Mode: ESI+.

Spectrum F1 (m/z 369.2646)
81.0716; 18 C6H9+
91.0546; 12 C7H7+
93.0706; 14 C7H9+
95.0488; 9 C6H7O+
95.0871; 17 C7H11+
105.0342; 19 C7H5O+
107.0846; 16 C8H11+
109.1023; 27 C8H13+
111.0803; 10 C7H11O+
121.1021; 12 C9H13+
133.1021; 11 C10H13+
137.0975; 11 C9H13O+
145.1018; 13 C11H13+
147.1170; 14 C11H15+
151.1121; 26 C10H15O+
155.1082; 8 C9H15O2+
161.1334; 9 C12H17+
163.1097; 9
173.1177; 17 C9H17O3+ (loss of C12H20O2)
191.0567; 9
197.0116; 12
209.1162; 13 C12H17O3+ (loss of C9H20O2)
215.0237; 10
229.1441; 34 C12H21O4+ (loss of C9H16O)
258.1036; 28
277.2144; 29 C18H29O2+ (loss of C3H8O3)
349.1955; 13
367.2086; 100
ID: Best ion formula, uncertain: C21H37O5+. Observed at 271 s.

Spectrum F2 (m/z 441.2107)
81.0695; 4 C6H9+
95.0878; 4
99.0441; 4 C5H7O2+
109.0660; 4 C7H9O+
109.1031; 6 C8H13+
121.0998; 5
123.0793; 7
125.0963; 6 C8H13O+
127.0745; 6
135.0792; 5
135.1170; 5 C10H15+
149.0580; 4
151.1142; 5
153.0924; 7 C9H13O2+
157.1005; 4
163.0759; 6 C10H11O2+
163.1121; 6 C11H15O+
195.0989; 4 C9H16NaO3+
207.1381; 4
231.0498; 4
261.1089; 16 C13H18NaO4+ (loss of C7H16O5)
263.0797; 6
351.1816; 4
355.1734; 4
369.1927; 8
387.2051; 6 C19H31O8+ (loss of CH3NaO)
439.2301; 14
441.2118; 100 C20H34NaO9+ (precursor)
ID: Best ion formula, uncertain: C20H34NaO9+. Observed at 280 s.

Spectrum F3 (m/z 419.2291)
83.0862; 25 C6H11+
97.1021; 24 C7H13+
107.0853; 9 C8H11+
111.0806; 27 C7H11O+
125.0962; 61 C8H13O+
126.1004; 4
129.0887; 4
135.0804; 5 C9H11O+
139.0752; 9 C8H11O2+
143.1069; 5 C8H15O2+
153.0916; 8 C9H13O2+
157.0860; 35 C8H13O3+
158.0884; 4
171.1012; 28 C9H15O3+
175.0962; 23 C8H15O4+
189.1120; 43 C9H17O4+
213.1123; 87 C11H17O4+
214.1147; 8
217.1429; 6 C11H21O4+
227.1278; 100 C12H19O4+ (loss of C8H16O5)
228.1317; 9
231.1222; 41 C11H19O5+ (loss of C9H16O4)
232.1240; 7
245.1386; 52 C12H21O5+ (loss of C8H14O4)
246.1406; 6
383.2083; 16 C20H31O7+ (loss of 2 H2O)
401.2174; 27 C20H33O8+ (loss of H2O)
402.2192; 3
ID: Best ion formula, uncertain: C20H35O9+. Another ion of the same compound would help confirm this. Observed at 279 s.

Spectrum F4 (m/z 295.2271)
67.0561; 32 C5H7+
79.0545; 37 C6H7+
81.0710; 86 C6H9+
83.0500; 27 C5H7O+
83.0867; 44 C6H11+
91.0550; 56 C7H7+
93.0706; 58 C7H9+
95.0479; 32 C6H7O+
95.0863; 88 C7H11+
97.0650; 25 C6H9O+ (loss of C12H22O2)
97.1010; 27 C7H13+ (loss of C11H18O3)
105.0704; 73 C8H9+ (loss of C10H22O3)
107.0855; 64 C8H11+ (loss of C10H20O3)
109.1015; 53 C8H13+ (loss of C10H18O3)
119.0856; 47 C9H11+ (loss of C9H20O3)
121.1008; 41 C9H13+ (loss of C9H18O3)
125.0957; 39 C8H13O+ (loss of C10H18O2)
131.0857; 32 C10H11+ (loss of C8H20O3)
133.1002; 48 C10H13+ (loss of C8H18O3)
135.1162; 39 C10H15+ (loss of C8H16O3)
137.0956; 27 C9H13O+ (loss of C9H18O2)
145.1024; 23 C11H13+ (loss of C7H18O3)
147.1160; 43 C11H15+ (loss of C7H16O3)
151.1122; 100 C10H15O+ (loss of C8H16O2)
161.1316; 32 C12H17+ (loss of C6H14O3)
163.1130; 41 C11H15O+ (loss of C7H16O2)
165.1270; 34 C11H17O+ (loss of C7H14O2)
277.2161; 66 C18H29O2+ (loss of H2O)
ID: Best ion formula, uncertain: C18H31O3+. Observed at 283 s.

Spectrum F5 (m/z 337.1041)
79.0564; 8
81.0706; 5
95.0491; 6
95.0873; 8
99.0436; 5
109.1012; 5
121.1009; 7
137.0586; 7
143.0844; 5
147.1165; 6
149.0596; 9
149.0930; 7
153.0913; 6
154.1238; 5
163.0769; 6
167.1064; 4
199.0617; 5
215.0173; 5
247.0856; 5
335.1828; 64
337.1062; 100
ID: Best ion formula, uncertain: C18H18NaO5+. A better scan would help confirm this. Observed at 296 s.

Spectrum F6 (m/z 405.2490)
81.0714; 9 C6H9+
83.0867; 15 C6H11+
97.1018; 53 C7H13+
107.0861; 23 C8H11+
109.1023; 17 C8H13+
125.0962; 100 C8H13O+
126.1000; 12
135.0794; 8 C9H11O+
139.1125; 7 C9H15O+
143.1065; 18 C8H15O2+
149.0597; 8 C9H9O2+
153.0900; 23 C9H13O2+
155.1068; 9 C9H15O2+
163.1115; 8 C11H15O+
171.1009; 36 C9H15O3+
173.1152; 10 C9H17O3+
189.1117; 64 C9H17O4+
190.1160; 10
193.1215; 7 C12H17O2+
217.1438; 52 C11H21O4+ (loss of C9H16O4)
218.1456; 8
227.1282; 61 C12H19O4+ (loss of C8H18O4)
228.1323; 9
229.1435; 20 C12H21O4+ (loss of C8H16O4)
245.1374; 76 C12H21O5+ (loss of C8H16O3)
293.2099; 15 C18H29O3+ (loss of C2H8O5)
369.2269; 17 C20H33O6+ (loss of 2 H2O)
387.2379; 38 C20H35O7+ (loss of H2O)
ID: Best ion formula, uncertain: C20H37O8+. Observed at 283 s.

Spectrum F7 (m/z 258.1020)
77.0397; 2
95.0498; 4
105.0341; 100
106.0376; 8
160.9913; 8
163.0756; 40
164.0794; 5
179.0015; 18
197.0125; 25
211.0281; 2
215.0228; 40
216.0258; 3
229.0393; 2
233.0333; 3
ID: Probably not a sample metabolite as such: calcium adduct ion, CaC10H20NO4+. Observed at 272 s.

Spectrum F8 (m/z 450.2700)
83.0856; 6 C6H11+
97.1012; 24 C7H13+
107.0867; 11 C8H11+
109.0640; 6 C7H9O+
125.0950; 66 C8H13O+
126.1031; 7
140.0691; 6
150.0562; 6 C8H8NO2+
153.0899; 10 C9H13O2+
171.0985; 25
189.1123; 66 C9H17O4+
223.0775; 6 C15H11O2+
227.1269; 100 C12H19O4+
228.1302; 18
241.1442; 6 C13H21O4+
245.1379; 90 C12H21O5+
246.1365; 7 C11H20NO5+
251.1301; 7
301.0927; 6
307.1559; 8
333.1693; 14 C19H25O5+ (loss of C2H15NO4)
349.2012; 6 C20H29O5+ (loss of CH11NO4)
397.2219; 25 C21H33O7+ (loss of 2 H2O + NH3)
415.2364; 25 C21H35O8+ (loss of H2O + NH3)
416.2412; 9
431.2423; 6
447.2328; 26
448.2410; 11
ID: Best ion formula, uncertain: C21H40NO9+. Observed at 295 s.

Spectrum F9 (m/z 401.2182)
83.0868; 44 C6H11+
97.1014; 67 C7H13+
105.0350; 12 C7H5O+
107.0855; 22 C8H11+
109.1018; 8 C8H13+
111.0810; 33 C7H11O+
125.0956; 100 C8H13O+
129.0919; 9 C7H13O2+
135.0808; 11 C9H11O+
139.0762; 13 C8H11O2+
151.1118; 10 C10H15O+
153.0908; 23 C9H13O2+
157.0867; 34 C8H13O3+
163.0765; 9 C10H11O2+
167.1086; 11 C10H15O2+
171.1003; 44 C9H15O3+
175.0957; 14 C8H15O4+
189.1119; 45 C9H17O4+
197.0137; 13
213.1135; 30 C11H17O4+ (loss of C9H16O4)
215.0208; 17 C8H7O7+ (loss of C12H26O)
217.1444; 39 C11H21O4+ (loss of C9H12O4)
227.1279; 82 C12H19O4+ (loss of C8H14O4)
245.1389; 56 C12H21O5+ (loss of C8H12O3)
258.1019; 11
387.2387; 9
399.3088; 16
401.2168; 24 C20H33O8+ (precursor)
ID: Best ion formula, uncertain: C20H33O8+. Observed at 279 s.

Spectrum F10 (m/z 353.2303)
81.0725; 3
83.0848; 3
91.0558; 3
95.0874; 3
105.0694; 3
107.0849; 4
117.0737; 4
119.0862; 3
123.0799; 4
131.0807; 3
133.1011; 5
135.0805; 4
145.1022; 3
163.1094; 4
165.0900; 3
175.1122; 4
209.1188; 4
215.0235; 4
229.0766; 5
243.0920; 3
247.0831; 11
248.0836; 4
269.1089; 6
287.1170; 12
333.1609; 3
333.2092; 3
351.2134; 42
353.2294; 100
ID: Best ion formula, uncertain: C20H33O5+. A better scan would help confirm this. Observed at 283 s.

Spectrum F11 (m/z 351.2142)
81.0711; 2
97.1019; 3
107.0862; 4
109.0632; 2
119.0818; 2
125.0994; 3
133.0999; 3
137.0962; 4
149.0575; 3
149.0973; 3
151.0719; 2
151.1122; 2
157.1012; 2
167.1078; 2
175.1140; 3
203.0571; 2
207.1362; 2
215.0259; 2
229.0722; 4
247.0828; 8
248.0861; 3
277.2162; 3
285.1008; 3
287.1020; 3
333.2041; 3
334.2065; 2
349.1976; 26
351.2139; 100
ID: Ion formula C20H31O5+; adduct and structure open. A better scan would help confirm this. Observed at 297 s.

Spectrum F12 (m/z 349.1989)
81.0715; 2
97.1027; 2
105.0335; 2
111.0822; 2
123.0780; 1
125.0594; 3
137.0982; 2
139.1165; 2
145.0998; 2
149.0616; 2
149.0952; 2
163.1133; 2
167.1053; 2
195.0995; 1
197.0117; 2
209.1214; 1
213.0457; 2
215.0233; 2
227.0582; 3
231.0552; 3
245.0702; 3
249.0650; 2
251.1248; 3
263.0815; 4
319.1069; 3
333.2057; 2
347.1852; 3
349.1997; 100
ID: Best ion formula, uncertain: C20H29O5+. A better scan would help confirm this. Observed at 275 s.

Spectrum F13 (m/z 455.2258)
97.1021; 1 C7H13+
107.0841; 1
125.0966; 6 C8H13O+
133.0990; 1
139.0745; 1
143.1086; 1 C8H15O2+
153.0902; 1
171.1012; 2
189.1099; 4
195.0990; 1 C9H16NaO3+
209.1184; 1 C12H17O3+
211.0938; 15 C9H16NaO4+
212.0989; 2
227.1280; 2
245.0714; 2
245.1382; 9
246.1429; 1
263.0783; 2 C10H15O8+ (loss of C11H21NaO)
267.0749; 1
267.1204; 20
268.1228; 1
285.1253; 1
383.1621; 1
452.2324; 1
452.2717; 3
453.2365; 2
453.2826; 4
455.2264; 100 C21H36NaO9+ (precursor)
ID: Best ion formula, uncertain: C21H36NaO9+. Observed at 290 s.

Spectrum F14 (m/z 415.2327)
79.0544; 5 C6H7+
81.0708; 4 C6H9+
83.0864; 18 C6H11+
93.0704; 5 C7H9+
97.1014; 52 C7H13+
98.1050; 3
107.0854; 22 C8H11+
111.0794; 4
125.0959; 100 C8H13O+
126.0984; 6
133.1014; 4
135.0802; 10 C9H11O+
137.0945; 3
143.1055; 6 C8H15O2+
153.0904; 9 C9H13O2+
171.1009; 26 C9H15O3+
189.1107; 41 C9H17O4+
190.1144; 4
191.1152; 2
227.1272; 46 C12H19O4+ (loss of C9H16O4)
228.1293; 7
245.1361; 2
397.2216; 4 C21H33O7+ (loss of H2O)
415.2329; 25 C21H35O8+ (precursor)
ID: Best ion formula, uncertain: C21H35O8+. Observed at 293 s.

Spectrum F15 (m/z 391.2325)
81.0705; 10 C6H9+
83.0866; 60 C6H11+
84.0896; 9
97.1018; 47 C7H13+
107.0860; 26 C8H11+
109.0650; 10 C7H9O+
111.0808; 38 C7H11O+
125.0968; 100 C8H13O+
129.0903; 18 C7H13O2+
137.0602; 8 C8H9O2+
139.0755; 32 C8H11O2+
153.0913; 11 C9H13O2+
157.0864; 81 C8H13O3+
171.1018; 29 C9H15O3+
175.0976; 53 C8H15O4+
189.1120; 45 C9H17O4+
203.1280; 35 C10H19O4+ (loss of C9H16O4)
213.1120; 62 C11H17O4+ (loss of C8H18O4)
217.1427; 69 C11H21O4+ (loss of C8H14O4)
227.1284; 39 C12H19O4+ (loss of C7H16O4)
231.1237; 56 C11H19O5+ (loss of C8H16O3)
232.1249; 9
245.1364; 41 C12H21O5+ (loss of C7H14O3)
281.1741; 8 C16H25O4+ (loss of C3H10O4)
355.2137; 31 C19H31O6+ (loss of 2 H2O)
373.2238; 64 C19H33O7+ (loss of H2O)
374.2279; 10
389.1942; 35
ID: Best ion formula, uncertain: C19H35O8+. Observed at 266 s.

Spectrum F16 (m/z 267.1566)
79.0581; 4
81.0709; 5 C6H9+ (loss of C9H14O4)
91.0558; 4 C7H7+ (loss of C8H16O4)
93.0706; 8 C7H9+ (loss of C8H14O4)
97.0648; 4 C6H9O+ (loss of C9H14O3)
105.0330; 9 C7H5O+ (loss of C8H18O3)
105.0706; 4 C8H9+ (loss of C7H14O4)
119.0855; 7 C9H11+ (loss of C6H12O4)
123.0822; 4 C8H11O+ (loss of C7H12O3)
129.0689; 5 C10H9+ (loss of C5H14O4)
131.0849; 6 C10H11+ (loss of C5H12O4)
145.0992; 4
147.0805; 4 C10H11O+ (loss of C5H12O3)
149.0586; 11 C9H9O2+ (loss of C6H14O2)
161.0962; 6 C11H13O+ (loss of C4H10O3)
173.0969; 4 C12H13O+ (loss of C3H10O3)
207.1355; 11
215.0219; 6
249.1460; 8 C15H21O3+ (loss of H2O)
265.1447; 5
267.1566; 100 C15H23O4+ (precursor)
ID: Best ion formula, uncertain: C15H23O4+. Observed at 284 s.
Ranked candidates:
- 0.11 CC1=COC2OC3(C)CCC4C(C)CCC1C24OO3 as [M+H]+
- 0.03 Dihydroartemisinin, CC1CCC2C(C)C(O)OC3OC4(C)CCC1C32OO4 as [M+H-H2O]+
- 0.86 not listed

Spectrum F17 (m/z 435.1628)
83.0864; 6 C6H11+
97.1014; 27 C7H13+
107.0858; 10 C8H11+
125.0959; 65 C8H13O+
126.0995; 5
133.1019; 2
135.0795; 4
143.1059; 6 C8H15O2+
153.0908; 8 C9H13O2+
171.1014; 31 C9H15O3+
172.1042; 3
175.1108; 7
189.1116; 53 C9H17O4+
190.1152; 6
227.1273; 86
228.1300; 11
235.1327; 13
245.1379; 100
246.1411; 11
317.1369; 2
377.1566; 5
397.2233; 13
398.2236; 3
415.2357; 12
416.2377; 2
433.2208; 6
433.2581; 5
435.1638; 27 C20H28NaO9+ (precursor)
ID: Best ion formula, uncertain: C20H28NaO9+. A better scan would help confirm this. Observed at 288 s.

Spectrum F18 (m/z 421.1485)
83.0879; 2
93.0683; 2
105.0311; 3 C5H6NaO+
107.0864; 3 C8H11+
109.1024; 5 C8H13+
119.0864; 2 C9H11+
121.1013; 2 C9H13+
125.0969; 2 C8H13O+
133.1024; 2 C10H13+
135.1156; 2
137.0962; 2 C9H13O+
147.1168; 2 C11H15+
149.0586; 3
149.1333; 3 C11H17+
151.1112; 3
155.1076; 6 C9H15O2+
159.1155; 3
163.0737; 2
173.1173; 4 C9H17O3+
177.1269; 2
180.9887; 3
227.1309; 2
229.1435; 12
261.1082; 2 C13H18NaO4+ (loss of C6H8O5)
269.1758; 10 C15H25O4+ (loss of C4HNaO5)
277.2179; 3
419.2428; 19
421.1490; 100 C19H26NaO9+ (precursor)
ID: Best ion formula, uncertain: C19H26NaO9+. A better scan would help confirm this. Observed at 270 s.

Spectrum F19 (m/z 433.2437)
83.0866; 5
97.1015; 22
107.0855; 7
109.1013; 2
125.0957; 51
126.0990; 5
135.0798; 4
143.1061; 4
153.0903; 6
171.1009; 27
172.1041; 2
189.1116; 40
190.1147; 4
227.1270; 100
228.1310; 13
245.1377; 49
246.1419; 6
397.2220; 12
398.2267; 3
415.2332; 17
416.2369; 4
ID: Probably not a sample metabolite as such: magnesium adduct ion, MgC18H39N3O5S+. Observed at 293 s.

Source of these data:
Organism: Homo sapiens
MS platform: maXis
Preparation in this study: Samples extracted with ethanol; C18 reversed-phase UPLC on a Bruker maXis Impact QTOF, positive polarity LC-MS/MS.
Material: oral cavity swab
Clinical group: healthy late preterm infant
Method: C18 RP-UPLC maXis Impact positive mode
